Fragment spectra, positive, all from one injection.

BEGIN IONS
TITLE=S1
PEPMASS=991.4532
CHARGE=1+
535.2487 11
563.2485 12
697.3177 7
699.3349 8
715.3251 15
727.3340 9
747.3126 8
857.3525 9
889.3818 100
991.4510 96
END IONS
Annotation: Tentative composition C48H72NaO20+. Another ion of the same compound would help confirm this. Retention time: 6.7 min.
Peak assignments: m/z 697.3177 C36H50NaO12+ | m/z 991.4510 C48H72NaO20+ (precursor)

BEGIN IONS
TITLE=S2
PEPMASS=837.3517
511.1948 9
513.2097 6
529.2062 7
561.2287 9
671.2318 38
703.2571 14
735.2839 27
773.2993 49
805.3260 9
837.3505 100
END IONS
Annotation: Tentative composition C39H58NaO18+. Retention time: 6.7 min.
Peak assignments: m/z 511.1948 C26H32NaO9+ | m/z 513.2097 C26H34NaO9+ | m/z 561.2287 C27H38NaO11+ | m/z 703.2571 C33H44NaO15+ | m/z 805.3260 C38H54NaO17+ loss of CH4O | m/z 837.3505 C39H58NaO18+ (precursor)

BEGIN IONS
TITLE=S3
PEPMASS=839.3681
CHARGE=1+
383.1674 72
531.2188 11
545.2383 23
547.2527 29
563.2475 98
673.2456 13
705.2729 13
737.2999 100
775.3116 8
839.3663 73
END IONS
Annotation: Tentative composition C39H60NaO18+. Retention time: 6.7 min.
Peak assignments: m/z 383.1674 C17H28NaO8+ | m/z 531.2188 C26H36NaO10+ | m/z 705.2729 C33H46NaO15+ | m/z 839.3663 C39H60NaO18+ (precursor)

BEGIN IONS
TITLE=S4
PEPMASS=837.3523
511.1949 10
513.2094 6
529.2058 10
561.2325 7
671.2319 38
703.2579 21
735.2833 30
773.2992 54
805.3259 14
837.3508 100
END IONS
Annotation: Tentative composition C39H58NaO18+. Retention time: 6.7 min.
Peak assignments: m/z 511.1949 C26H32NaO9+ | m/z 513.2094 C26H34NaO9+ | m/z 703.2579 C33H44NaO15+ | m/z 805.3259 C38H54NaO17+ loss of CH4O | m/z 837.3508 C39H58NaO18+ (precursor)

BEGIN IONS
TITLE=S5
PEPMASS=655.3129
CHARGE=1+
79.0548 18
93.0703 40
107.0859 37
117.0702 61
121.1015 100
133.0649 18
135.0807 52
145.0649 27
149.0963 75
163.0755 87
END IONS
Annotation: Tentative composition C36H47O11+. Another ion of the same compound would help confirm this. Retention time: 6.7 min.
Peak assignments: m/z 79.0548 C6H7+ | m/z 93.0703 C7H9+ | m/z 107.0859 C8H11+ | m/z 117.0702 C9H9+ | m/z 133.0649 C9H9O+ | m/z 145.0649 C10H9O+

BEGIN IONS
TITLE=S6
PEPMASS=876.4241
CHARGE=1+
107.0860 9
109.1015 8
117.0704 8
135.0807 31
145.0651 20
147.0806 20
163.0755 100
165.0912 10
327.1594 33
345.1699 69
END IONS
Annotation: Tentative composition C41H66NO19+. Retention time: 6.7 min.
Peak assignments: m/z 107.0860 C8H11+ | m/z 109.1015 C8H13+ | m/z 117.0704 C9H9+ | m/z 145.0651 C10H9O+ | m/z 327.1594 C20H23O4+ | m/z 345.1699 C20H25O5+

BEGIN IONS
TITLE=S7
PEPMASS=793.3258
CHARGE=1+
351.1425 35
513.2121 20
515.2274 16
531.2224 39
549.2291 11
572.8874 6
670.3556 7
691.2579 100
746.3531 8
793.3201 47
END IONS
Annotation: C37H54NaO17+; most likely C37H54O17 as [M+Na]+. No structure assigned. A better scan would help confirm this. Retention time: 6.7 min.
Peak assignments: m/z 549.2291 C26H38NaO11+ | m/z 793.3201 C37H54NaO17+ (precursor)

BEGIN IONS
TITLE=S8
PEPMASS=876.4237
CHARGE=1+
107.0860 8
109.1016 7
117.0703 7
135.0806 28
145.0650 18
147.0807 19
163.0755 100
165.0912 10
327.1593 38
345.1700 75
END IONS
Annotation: Tentative composition C41H66NO19+. Retention time: 6.8 min.
Peak assignments: m/z 107.0860 C8H11+ | m/z 109.1016 C8H13+ | m/z 117.0703 C9H9+ | m/z 145.0650 C10H9O+ | m/z 327.1593 C20H23O4+ | m/z 345.1700 C20H25O5+

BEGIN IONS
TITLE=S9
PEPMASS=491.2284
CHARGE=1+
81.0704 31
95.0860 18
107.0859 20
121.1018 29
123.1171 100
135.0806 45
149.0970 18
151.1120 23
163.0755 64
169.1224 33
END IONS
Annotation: Tentative composition C26H35O9+. Retention time: 6.8 min.
Peak assignments: m/z 81.0704 C6H9+ | m/z 95.0860 C7H11+ | m/z 107.0859 C8H11+ | m/z 123.1171 C9H15+ | m/z 151.1120 C10H15O+ | m/z 169.1224 C10H17O2+

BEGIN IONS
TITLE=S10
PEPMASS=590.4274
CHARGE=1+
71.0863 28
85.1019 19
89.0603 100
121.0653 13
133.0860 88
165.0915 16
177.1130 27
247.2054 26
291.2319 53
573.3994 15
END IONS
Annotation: [M+NH4]+ of C31H56O9; a weak lead is CCCCCCCCCc1ccc(OCCOCCOCCOCCOCCOCCOCCOCCO)cc1 or something close to it. Class: Phenol ethers. Retention time: 6.8 min.
Chance of each structure for C31H56O9 [M+NH4]+: CCCCCCCCCc1ccc(OCCOCCOCCOCCOCCOCCOCCOCCO)cc1: 30% | CCCCCCC(C)(C)c1ccc(OCCOCCOCCOCCOCCOCCOCCOCCO)cc1: 20% | none of these: 50%
Peak assignments: m/z 71.0863 C5H11+ | m/z 85.1019 C6H13+ | m/z 121.0653 C8H9O+ | m/z 247.2054 C17H27O+ | m/z 291.2319 C19H31O2+ | m/z 573.3994 C31H57O9+ loss of NH3

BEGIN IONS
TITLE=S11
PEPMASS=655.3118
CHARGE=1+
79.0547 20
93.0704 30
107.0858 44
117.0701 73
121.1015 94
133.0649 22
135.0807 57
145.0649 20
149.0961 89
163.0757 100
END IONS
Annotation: Tentative composition C36H47O11+. Another ion of the same compound would help confirm this. Retention time: 6.8 min.
Peak assignments: m/z 79.0547 C6H7+ | m/z 93.0704 C7H9+ | m/z 107.0858 C8H11+ | m/z 117.0701 C9H9+ | m/z 133.0649 C9H9O+ | m/z 145.0649 C10H9O+

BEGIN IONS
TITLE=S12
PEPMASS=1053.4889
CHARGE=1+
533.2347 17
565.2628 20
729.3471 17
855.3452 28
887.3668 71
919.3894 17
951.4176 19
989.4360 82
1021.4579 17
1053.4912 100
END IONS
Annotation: Tentative composition C50H78NaO22+. Another ion of the same compound would help confirm this. Retention time: 6.8 min.
Peak assignments: m/z 855.3452 C35H60NaO22+ | m/z 951.4176 C45H68NaO20+ | m/z 1021.4579 C49H74NaO21+ loss of CH4O | m/z 1053.4912 C50H78NaO22+ (precursor)

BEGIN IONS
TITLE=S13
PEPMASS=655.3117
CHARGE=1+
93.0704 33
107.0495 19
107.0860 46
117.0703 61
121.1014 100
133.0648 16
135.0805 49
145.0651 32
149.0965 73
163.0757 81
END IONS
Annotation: Ranked ion formulas (unconfirmed): C36H47O11+ (94% of fragment height). Top candidate: [M+H]+ of C36H46O11. Assuming C36H47O11+: fragment formulas: 145.0651 C10H9O+, 133.0648 C9H9O+, 117.0703 C9H9+, 107.0860 C8H11+, 107.0495 C7H7O+, 93.0704 C7H9+. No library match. Retention time: 6.8 min.

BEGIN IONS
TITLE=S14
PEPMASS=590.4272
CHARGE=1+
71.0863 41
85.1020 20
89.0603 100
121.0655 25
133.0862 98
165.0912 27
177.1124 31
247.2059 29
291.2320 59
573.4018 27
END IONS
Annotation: [M+NH4]+ of C31H56O9; a weak lead is CCCCCCCCCc1ccc(OCCOCCOCCOCCOCCOCCOCCOCCO)cc1 or something close to it. Class: Phenol ethers. Retention time: 6.8 min.
Chance of each structure for C31H56O9 [M+NH4]+: CCCCCCCCCc1ccc(OCCOCCOCCOCCOCCOCCOCCOCCO)cc1: 30% | CCCCCCC(C)(C)c1ccc(OCCOCCOCCOCCOCCOCCOCCOCCO)cc1: 20% | none of these: 50%
Peak assignments: m/z 71.0863 C5H11+ | m/z 85.1020 C6H13+ | m/z 121.0655 C8H9O+ | m/z 247.2059 C17H27O+ | m/z 291.2320 C19H31O2+ | m/z 573.4018 C31H57O9+ loss of NH3

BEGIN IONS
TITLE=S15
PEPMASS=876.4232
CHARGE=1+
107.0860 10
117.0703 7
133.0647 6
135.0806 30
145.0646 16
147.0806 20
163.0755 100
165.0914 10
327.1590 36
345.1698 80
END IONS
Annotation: Tentative composition C41H66NO19+. Retention time: 6.8 min.
Peak assignments: m/z 107.0860 C8H11+ | m/z 117.0703 C9H9+ | m/z 133.0647 C9H9O+ | m/z 145.0646 C10H9O+ | m/z 327.1590 C20H23O4+ | m/z 345.1698 C20H25O5+

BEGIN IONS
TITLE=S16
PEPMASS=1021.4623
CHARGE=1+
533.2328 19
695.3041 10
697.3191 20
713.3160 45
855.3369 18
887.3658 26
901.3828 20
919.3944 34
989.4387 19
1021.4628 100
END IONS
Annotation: C49H74NaO21+; most likely C49H74O21 as [M+Na]+. No structure assigned. Another ion of the same compound would help confirm this. Retention time: 6.8 min.
Peak assignments: m/z 695.3041 C36H48NaO12+ | m/z 887.3658 C43H60NaO18+ | m/z 989.4387 C48H70NaO20+ loss of CH4O | m/z 1021.4628 C49H74NaO21+ (precursor)

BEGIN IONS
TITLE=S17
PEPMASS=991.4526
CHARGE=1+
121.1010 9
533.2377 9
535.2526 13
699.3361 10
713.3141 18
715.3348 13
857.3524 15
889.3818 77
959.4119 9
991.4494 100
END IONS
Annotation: Tentative composition C48H72NaO20+. Another ion of the same compound would help confirm this. Retention time: 6.8 min.

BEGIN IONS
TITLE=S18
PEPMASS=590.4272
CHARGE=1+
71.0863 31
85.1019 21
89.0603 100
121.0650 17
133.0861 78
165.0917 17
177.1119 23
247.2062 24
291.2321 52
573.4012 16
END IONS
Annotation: [M+NH4]+ of C31H56O9; a weak lead is CCCCCCCCCc1ccc(OCCOCCOCCOCCOCCOCCOCCOCCO)cc1 or something close to it. Class: Phenol ethers. Retention time: 6.8 min.
Chance of each structure for C31H56O9 [M+NH4]+: CCCCCCCCCc1ccc(OCCOCCOCCOCCOCCOCCOCCOCCO)cc1: 30% | CCCCCCC(C)(C)c1ccc(OCCOCCOCCOCCOCCOCCOCCOCCO)cc1: 20% | none of these: 50%
Peak assignments: m/z 71.0863 C5H11+ | m/z 85.1019 C6H13+ | m/z 121.0650 C8H9O+ | m/z 247.2062 C17H27O+ | m/z 291.2321 C19H31O2+ | m/z 573.4012 C31H57O9+ loss of NH3

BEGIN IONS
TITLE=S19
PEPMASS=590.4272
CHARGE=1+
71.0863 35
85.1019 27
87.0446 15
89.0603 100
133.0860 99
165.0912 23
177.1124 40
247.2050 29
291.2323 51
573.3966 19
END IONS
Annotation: [M+NH4]+ of C31H56O9; a weak lead is CCCCCCCCCc1ccc(OCCOCCOCCOCCOCCOCCOCCOCCO)cc1 or something close to it. Class: Phenol ethers. Retention time: 6.8 min.
Chance of each structure for C31H56O9 [M+NH4]+: CCCCCCCCCc1ccc(OCCOCCOCCOCCOCCOCCOCCOCCO)cc1: 30% | CCCCCCC(C)(C)c1ccc(OCCOCCOCCOCCOCCOCCOCCOCCO)cc1: 20% | none of these: 50%
Peak assignments: m/z 71.0863 C5H11+ | m/z 85.1019 C6H13+ | m/z 87.0446 C4H7O2+ | m/z 247.2050 C17H27O+ | m/z 291.2323 C19H31O2+

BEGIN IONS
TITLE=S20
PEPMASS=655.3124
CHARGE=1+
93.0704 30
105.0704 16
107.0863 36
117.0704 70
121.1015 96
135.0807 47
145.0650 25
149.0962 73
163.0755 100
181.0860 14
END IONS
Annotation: Ranked ion formulas (unconfirmed): C36H47O11+ (100% of fragment height). Top candidate: [M+H]+ of C36H46O11. Assuming C36H47O11+: fragments: 181.0860 C10H13O3+, 145.0650 C10H9O+, 117.0704 C9H9+, 107.0863 C8H11+, 105.0704 C8H9+, 93.0704 C7H9+. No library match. Retention time: 6.8 min.

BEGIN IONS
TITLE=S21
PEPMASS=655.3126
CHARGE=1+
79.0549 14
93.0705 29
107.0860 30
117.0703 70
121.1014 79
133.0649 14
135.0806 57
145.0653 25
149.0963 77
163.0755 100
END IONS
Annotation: Small ions: 117.0703 C9H9+, 107.0860 C8H11+, 93.0705 C7H9+, 79.0549 C6H7+. Ranked ion formulas (unconfirmed): C36H47O11+ (100% of fragment height); C40H44N2NaO5+ (100% of fragment height). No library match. Retention time: 6.9 min.

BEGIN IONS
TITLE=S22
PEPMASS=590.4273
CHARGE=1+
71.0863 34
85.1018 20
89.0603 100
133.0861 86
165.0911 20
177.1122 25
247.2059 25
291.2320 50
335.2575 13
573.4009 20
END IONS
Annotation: [M+NH4]+ of C31H56O9; a weak lead is CCCCCCCCCc1ccc(OCCOCCOCCOCCOCCOCCOCCOCCO)cc1 or something close to it. Class: Phenol ethers. Retention time: 6.9 min.
Chance of each structure for C31H56O9 [M+NH4]+: CCCCCCCCCc1ccc(OCCOCCOCCOCCOCCOCCOCCOCCO)cc1: 30% | CCCCCCC(C)(C)c1ccc(OCCOCCOCCOCCOCCOCCOCCOCCO)cc1: 20% | none of these: 50%
Peak assignments: m/z 71.0863 C5H11+ | m/z 85.1018 C6H13+ | m/z 247.2059 C17H27O+ | m/z 291.2320 C19H31O2+ | m/z 573.4009 C31H57O9+ loss of NH3

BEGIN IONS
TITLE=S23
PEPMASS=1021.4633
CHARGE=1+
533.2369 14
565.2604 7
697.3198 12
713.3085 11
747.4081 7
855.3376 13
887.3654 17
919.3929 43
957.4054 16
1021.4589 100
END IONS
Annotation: Tentative composition C49H74NaO21+. Another ion of the same compound would help confirm this. Retention time: 6.9 min.
Peak assignments: m/z 565.2604 C27H42NaO11+ | m/z 713.3085 C27H53O21+ | m/z 747.4081 C42H60NaO10+ | m/z 887.3654 C43H60NaO18+ | m/z 1021.4589 C49H74NaO21+ (precursor)

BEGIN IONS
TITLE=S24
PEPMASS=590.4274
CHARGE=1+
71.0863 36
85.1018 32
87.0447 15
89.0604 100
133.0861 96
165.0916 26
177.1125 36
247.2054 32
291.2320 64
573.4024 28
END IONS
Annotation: [M+NH4]+ of C31H56O9; a weak lead is CCCCCCCCCc1ccc(OCCOCCOCCOCCOCCOCCOCCOCCO)cc1 or something close to it. Class: Phenol ethers. Retention time: 6.9 min.
Chance of each structure for C31H56O9 [M+NH4]+: CCCCCCCCCc1ccc(OCCOCCOCCOCCOCCOCCOCCOCCO)cc1: 30% | CCCCCCC(C)(C)c1ccc(OCCOCCOCCOCCOCCOCCOCCOCCO)cc1: 20% | none of these: 50%
Peak assignments: m/z 71.0863 C5H11+ | m/z 85.1018 C6H13+ | m/z 87.0447 C4H7O2+ | m/z 247.2054 C17H27O+ | m/z 291.2320 C19H31O2+ | m/z 573.4024 C31H57O9+ loss of NH3

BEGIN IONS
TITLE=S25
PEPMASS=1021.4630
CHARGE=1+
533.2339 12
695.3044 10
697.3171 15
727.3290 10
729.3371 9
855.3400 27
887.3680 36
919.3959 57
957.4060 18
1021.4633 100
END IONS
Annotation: Tentative composition C49H74NaO21+. Another ion of the same compound would help confirm this. Retention time: 6.9 min.
Peak assignments: m/z 695.3044 C36H48NaO12+ | m/z 697.3171 C36H50NaO12+ | m/z 727.3290 C37H52NaO13+ | m/z 887.3680 C43H60NaO18+ | m/z 1021.4633 C49H74NaO21+ (precursor)

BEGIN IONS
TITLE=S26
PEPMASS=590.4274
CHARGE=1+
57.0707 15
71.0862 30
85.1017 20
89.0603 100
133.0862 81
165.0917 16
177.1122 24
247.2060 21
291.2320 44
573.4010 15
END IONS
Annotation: [M+NH4]+ of C31H56O9; a weak lead is CCCCCCCCCc1ccc(OCCOCCOCCOCCOCCOCCOCCOCCO)cc1 or something close to it. Class: Phenol ethers. Retention time: 6.9 min.
Chance of each structure for C31H56O9 [M+NH4]+: CCCCCCCCCc1ccc(OCCOCCOCCOCCOCCOCCOCCOCCO)cc1: 30% | CCCCCCC(C)(C)c1ccc(OCCOCCOCCOCCOCCOCCOCCOCCO)cc1: 20% | none of these: 50%
Peak assignments: m/z 57.0707 C4H9+ | m/z 71.0862 C5H11+ | m/z 85.1017 C6H13+ | m/z 247.2060 C17H27O+ | m/z 291.2320 C19H31O2+ | m/z 573.4010 C31H57O9+ loss of NH3

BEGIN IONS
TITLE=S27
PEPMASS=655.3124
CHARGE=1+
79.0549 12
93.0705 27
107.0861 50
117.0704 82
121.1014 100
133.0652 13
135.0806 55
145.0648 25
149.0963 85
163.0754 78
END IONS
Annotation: Ranked ion formulas (unconfirmed): C36H47O11+ (97% of fragment height). Top candidate: [M+H]+ of C36H46O11. Assuming C36H47O11+: fragments: 145.0648 C10H9O+, 133.0652 C9H9O+, 117.0704 C9H9+, 107.0861 C8H11+, 93.0705 C7H9+, 79.0549 C6H7+. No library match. Retention time: 6.9 min.

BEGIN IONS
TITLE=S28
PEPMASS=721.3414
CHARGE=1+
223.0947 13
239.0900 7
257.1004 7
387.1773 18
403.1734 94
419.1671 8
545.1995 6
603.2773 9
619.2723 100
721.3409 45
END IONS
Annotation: C35H54NaO14+; most likely C35H54O14 as [M+Na]+. No structure assigned. Retention time: 6.9 min.
Peak assignments: m/z 223.0947 C10H16NaO4+ | m/z 239.0900 C10H16NaO5+ | m/z 257.1004 C10H18NaO6+ | m/z 387.1773 C20H28NaO6+ | m/z 419.1671 C20H28NaO8+ | m/z 545.1995 C26H34NaO11+ | m/z 603.2773 C30H44NaO11+ | m/z 721.3409 C35H54NaO14+ (precursor)

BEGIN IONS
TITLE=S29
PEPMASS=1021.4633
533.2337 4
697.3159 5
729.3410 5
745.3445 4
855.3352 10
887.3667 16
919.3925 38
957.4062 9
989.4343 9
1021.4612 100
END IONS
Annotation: Tentative composition C49H74NaO21+. Another ion of the same compound would help confirm this. Retention time: 6.9 min.
Peak assignments: m/z 697.3159 C27H53O20+ | m/z 729.3410 C28H57O21+ | m/z 887.3667 C43H60NaO18+ | m/z 989.4343 C48H70NaO20+ loss of CH4O | m/z 1021.4612 C49H74NaO21+ (precursor)

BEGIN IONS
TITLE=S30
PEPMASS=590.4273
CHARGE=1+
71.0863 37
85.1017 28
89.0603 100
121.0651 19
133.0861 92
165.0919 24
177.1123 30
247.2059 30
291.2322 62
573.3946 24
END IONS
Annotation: [M+NH4]+ of C31H56O9; a weak lead is CCCCCCCCCc1ccc(OCCOCCOCCOCCOCCOCCOCCOCCO)cc1 or something close to it. Class: Phenol ethers. Retention time: 6.9 min.
Chance of each structure for C31H56O9 [M+NH4]+: CCCCCCCCCc1ccc(OCCOCCOCCOCCOCCOCCOCCOCCO)cc1: 42% | CCCCCCC(C)(C)c1ccc(OCCOCCOCCOCCOCCOCCOCCOCCO)cc1: 7% | CCC(C)CCC(CC)c1ccc(OCCOCCOCCOCCOCCOCCOCCOCCO)cc1: 3% | none of these: 48%
Peak assignments: m/z 71.0863 C5H11+ | m/z 85.1017 C6H13+ | m/z 121.0651 C8H9O+ | m/z 247.2059 C17H27O+ | m/z 291.2322 C19H31O2+

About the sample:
Species: Penstemon hirsutus
MS platform: Orbitrap Fusion
Material: leaf
Setting: botanical garden, adult live plants
Project: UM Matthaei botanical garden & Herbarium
